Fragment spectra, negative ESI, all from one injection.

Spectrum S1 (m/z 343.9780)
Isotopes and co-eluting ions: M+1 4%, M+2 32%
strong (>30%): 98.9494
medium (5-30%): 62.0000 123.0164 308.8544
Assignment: Likely inorganic or metal-containing ion. Estimated probability 0.65. Retention time: 16.9 min. Collision energy 37.

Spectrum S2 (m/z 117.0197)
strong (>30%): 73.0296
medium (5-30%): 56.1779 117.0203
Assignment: Ion formula C4H5O4-; adduct and structure open. This scan alone may not settle the call. Estimated probability 0.98. The spectrum may be mixed. Retention time: 16.9 min. Collision energy 37.
Annotated peaks: 73.0296: C3H5O2-; 117.0203: precursor

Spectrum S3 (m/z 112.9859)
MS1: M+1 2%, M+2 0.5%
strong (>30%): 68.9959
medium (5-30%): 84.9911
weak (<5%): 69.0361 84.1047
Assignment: Tentatively Trifluoroacetic acid, O=C(O)C(F)(F)F or a related isomer (C2HF3O2, [M-H]-). Likely class: Carboxylic acids and derivatives. Estimated probability 0.52. Retention time: 16.9 min. Collision energy 37.
Annotated peaks: 68.9959: CF3-; 84.9911: CF3O-
Chance of each structure for C2HF3O2 [M-H]-: Trifluoroacetic acid, O=C(O)C(F)(F)F (48%); not listed (52%)

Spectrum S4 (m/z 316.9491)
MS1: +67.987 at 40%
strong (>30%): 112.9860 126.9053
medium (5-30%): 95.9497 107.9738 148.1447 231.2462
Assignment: Likely inorganic or metal-containing ion. Estimated probability 0.65. Retention time: 16.9 min. Collision energy 37.

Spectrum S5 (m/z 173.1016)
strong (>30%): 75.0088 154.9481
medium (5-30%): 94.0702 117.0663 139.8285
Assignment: Tentative composition C8H14NO3-. What was isolated is the M+1 isotope of that ion. Estimated probability 0.64. Retention time: 16.9 min. Collision energy 37.

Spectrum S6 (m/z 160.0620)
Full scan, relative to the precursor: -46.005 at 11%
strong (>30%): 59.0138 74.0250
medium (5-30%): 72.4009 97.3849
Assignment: Ion formula C6H10NO4-; adduct and structure open. Estimated probability 1.00. Retention time: 16.9 min. Collision energy 37.
Annotated peaks: 59.0138: C2H3O2-; 74.0250: C2H4NO2-

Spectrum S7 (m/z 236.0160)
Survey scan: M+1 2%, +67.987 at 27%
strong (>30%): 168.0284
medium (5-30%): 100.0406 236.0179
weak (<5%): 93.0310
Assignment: Reads as salt cluster ion (C6H8NO6Na2-). Estimated probability 0.97. Retention time: 16.9 min. Collision energy 37.

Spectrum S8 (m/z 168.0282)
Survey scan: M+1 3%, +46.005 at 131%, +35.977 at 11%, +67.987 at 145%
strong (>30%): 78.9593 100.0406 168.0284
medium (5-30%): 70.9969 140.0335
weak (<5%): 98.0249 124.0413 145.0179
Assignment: Ion formula C5H7NNaO4-; adduct and structure open. This ion alone may not settle the call. Retention time: 17.0 min. Collision energy 37.

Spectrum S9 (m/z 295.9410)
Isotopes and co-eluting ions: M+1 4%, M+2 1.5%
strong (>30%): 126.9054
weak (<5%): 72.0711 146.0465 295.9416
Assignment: Likely inorganic or metal-containing ion. Estimated probability 0.65. Retention time: 17.0 min. Collision energy 37.

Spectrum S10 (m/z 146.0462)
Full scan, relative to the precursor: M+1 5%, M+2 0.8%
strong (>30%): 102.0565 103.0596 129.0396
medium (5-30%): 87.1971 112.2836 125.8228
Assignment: Ion formula C5H8NO4-; adduct and structure open. Some main peaks are unassigned, so the spectrum may be mixed. Retention time: 17.0 min. Collision energy 37.

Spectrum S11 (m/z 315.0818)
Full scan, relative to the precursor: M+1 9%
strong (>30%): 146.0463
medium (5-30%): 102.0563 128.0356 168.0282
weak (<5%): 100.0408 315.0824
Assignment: No formula scored well. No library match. Retention time: 17.0 min. Collision energy 37.

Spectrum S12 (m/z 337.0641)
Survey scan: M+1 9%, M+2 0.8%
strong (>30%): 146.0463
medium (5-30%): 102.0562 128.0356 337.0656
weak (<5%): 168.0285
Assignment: Formula candidates: C9H13N4O10- (100% of fragment height). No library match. Retention time: 17.0 min. Collision energy 37.

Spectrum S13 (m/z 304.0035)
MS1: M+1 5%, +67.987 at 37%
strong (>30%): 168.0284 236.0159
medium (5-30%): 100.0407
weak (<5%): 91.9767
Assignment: Reads as salt cluster ion (C7H9NO8Na3-). Estimated probability 0.97. Retention time: 17.0 min. Collision energy 37.

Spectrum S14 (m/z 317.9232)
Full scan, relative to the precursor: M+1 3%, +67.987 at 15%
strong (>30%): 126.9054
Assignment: Likely inorganic or metal-containing ion. Estimated probability 0.65. Retention time: 17.0 min. Collision energy 37.

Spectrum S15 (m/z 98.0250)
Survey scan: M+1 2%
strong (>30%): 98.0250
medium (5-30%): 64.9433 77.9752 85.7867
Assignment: Tentative composition C4H4NO2-. Possibly formed in the source. Retention time: 17.0 min. Collision energy 37.

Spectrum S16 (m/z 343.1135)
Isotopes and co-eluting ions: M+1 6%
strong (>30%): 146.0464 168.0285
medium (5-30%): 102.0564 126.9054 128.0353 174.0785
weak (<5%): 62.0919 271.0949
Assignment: No formula scored well. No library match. Retention time: 17.1 min. Collision energy 37.

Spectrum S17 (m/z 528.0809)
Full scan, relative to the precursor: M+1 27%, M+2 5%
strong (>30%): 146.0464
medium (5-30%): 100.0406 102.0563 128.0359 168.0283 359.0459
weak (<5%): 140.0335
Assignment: Formula candidates: C24H18NO13- (96% of fragment height). If right, neutral C24H19NO13, [M-H]-. If C24H18NO13-: fragments: 146.0464 C5H8NO4-, 128.0359 C5H6NO3-, 102.0563 C4H8NO2-, 100.0406 C4H6NO2-. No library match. Retention time: 17.1 min. Collision energy 37.

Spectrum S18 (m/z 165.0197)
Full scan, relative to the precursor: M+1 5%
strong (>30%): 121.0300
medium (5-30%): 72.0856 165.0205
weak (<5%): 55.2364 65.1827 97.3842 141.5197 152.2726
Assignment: C8H5O4-; most likely C8H6O4 as [M-H]-. No structure assigned. This scan alone may not settle the call. Estimated probability 0.83. Retention time: 17.1 min. Collision energy 37.
Annotated peaks: 121.0300: C7H5O2-; 165.0205: precursor

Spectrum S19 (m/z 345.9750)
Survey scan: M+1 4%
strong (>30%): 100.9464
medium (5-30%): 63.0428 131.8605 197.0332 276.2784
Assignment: Likely inorganic or metal-containing ion. Estimated probability 0.65. Retention time: 17.1 min. Collision energy 37.

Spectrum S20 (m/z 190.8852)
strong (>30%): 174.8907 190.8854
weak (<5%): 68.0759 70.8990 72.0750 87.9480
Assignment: Likely inorganic or metal-containing ion. Estimated probability 0.65. Retention time: 17.1 min. Collision energy 37.

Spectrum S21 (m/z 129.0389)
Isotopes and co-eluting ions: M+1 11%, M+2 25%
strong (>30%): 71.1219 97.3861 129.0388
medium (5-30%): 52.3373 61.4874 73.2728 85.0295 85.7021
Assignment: Tentative composition C5H6NO3-. What was isolated is the M+1 isotope of that ion. Retention time: 17.1 min. Collision energy 37.

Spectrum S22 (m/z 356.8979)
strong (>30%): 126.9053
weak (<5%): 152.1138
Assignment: Likely inorganic or metal-containing ion. Estimated probability 0.65. Retention time: 17.1 min. Collision energy 37.

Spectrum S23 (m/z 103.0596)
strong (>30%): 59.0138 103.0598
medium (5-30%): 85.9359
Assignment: Tentative composition C4H8NO2-. What was isolated is the M+1 isotope of that ion. Estimated probability 0.87. The spectrum may be mixed. Retention time: 17.1 min. Collision energy 37.

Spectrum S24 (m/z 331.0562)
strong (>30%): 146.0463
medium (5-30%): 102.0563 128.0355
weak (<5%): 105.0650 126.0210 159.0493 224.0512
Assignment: No formula scored well. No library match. Retention time: 17.2 min. Collision energy 37.

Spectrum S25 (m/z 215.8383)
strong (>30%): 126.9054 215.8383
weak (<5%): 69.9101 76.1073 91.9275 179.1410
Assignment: Likely inorganic or metal-containing ion. Estimated probability 0.65. Retention time: 17.2 min. Collision energy 37.

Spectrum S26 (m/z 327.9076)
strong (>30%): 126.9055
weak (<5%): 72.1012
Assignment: Likely inorganic or metal-containing ion. Estimated probability 0.65. Retention time: 17.3 min. Collision energy 37.

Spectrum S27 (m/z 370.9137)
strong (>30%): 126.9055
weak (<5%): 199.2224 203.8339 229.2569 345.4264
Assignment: Likely inorganic or metal-containing ion. Estimated probability 0.65. Retention time: 17.3 min. Collision energy 37.

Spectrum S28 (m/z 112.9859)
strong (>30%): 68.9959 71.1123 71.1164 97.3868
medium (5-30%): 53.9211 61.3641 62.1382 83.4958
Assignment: Ion formula C2F3O2-; adduct and structure open. This scan alone may not settle the call. Some main peaks are unassigned, so the spectrum may be mixed. Retention time: 17.3 min. Collision energy 37.

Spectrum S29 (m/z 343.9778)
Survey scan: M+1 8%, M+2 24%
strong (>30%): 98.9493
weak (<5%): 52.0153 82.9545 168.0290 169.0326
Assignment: Likely inorganic or metal-containing ion. Estimated probability 0.65. Retention time: 17.3 min. Collision energy 37.

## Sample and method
Organism or sample type: Mus musculus
Mass spectrometer: Thermo Q Exactive Plus Orbitrap
Sample: genotype: wild type; time: 60 min after glutamine; treatment: 5 mM glutamine resupply after glutamine-free medium; material: primary hepatocytes; chromatography: Other; HILICpak VT50 2D column (150 mm x 2.0 mm, 5 µm particle size, Shodex, Japan)
Project: GLS2KO vs WT mouse hepatocytes
Repository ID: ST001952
